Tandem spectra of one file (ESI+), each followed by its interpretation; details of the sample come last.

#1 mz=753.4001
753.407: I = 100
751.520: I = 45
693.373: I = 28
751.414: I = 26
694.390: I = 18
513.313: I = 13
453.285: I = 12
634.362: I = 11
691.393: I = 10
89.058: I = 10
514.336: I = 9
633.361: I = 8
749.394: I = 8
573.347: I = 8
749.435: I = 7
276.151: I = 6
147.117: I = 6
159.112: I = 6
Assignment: Fragments with one fitting formula: 147.117 C11H15+. Retention 402 s.

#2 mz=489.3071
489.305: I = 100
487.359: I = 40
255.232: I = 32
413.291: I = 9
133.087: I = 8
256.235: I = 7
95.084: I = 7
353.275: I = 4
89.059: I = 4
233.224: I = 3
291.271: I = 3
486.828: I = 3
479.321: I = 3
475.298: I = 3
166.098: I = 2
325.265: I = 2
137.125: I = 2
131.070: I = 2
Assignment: Ion formula probably C25H45O9+. This spectrum alone may not be enough to confirm it. Retention 404 s.

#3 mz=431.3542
151.076: I = 100 C9H11O2+
431.350: I = 66 C28H47O3+ (precursor)
165.090: I = 32 C10H13O2+
221.117: I = 24 C13H17O3+
255.230: I = 12 C16H31O2+
251.181: I = 10
273.157: I = 10
110.111: I = 10
191.097: I = 9
371.161: I = 9
325.269: I = 9
135.077: I = 8
121.104: I = 8
85.099: I = 8
152.077: I = 8
411.327: I = 8
307.263: I = 7 C20H35O2+
203.140: I = 7
Assignment: Ion formula probably C28H47O3+. This scan alone may not settle the call. Estimated probability 0.89. Retention 404 s.

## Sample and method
Sample origin: Homo sapiens
Mass spectrometer: maXis impact HD
Method: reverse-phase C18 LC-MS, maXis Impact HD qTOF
Material: stool (fecal swab)
Extract: 90% ethanol-water
Data set: American Gut Phase 1 - Metabolomics
Accession: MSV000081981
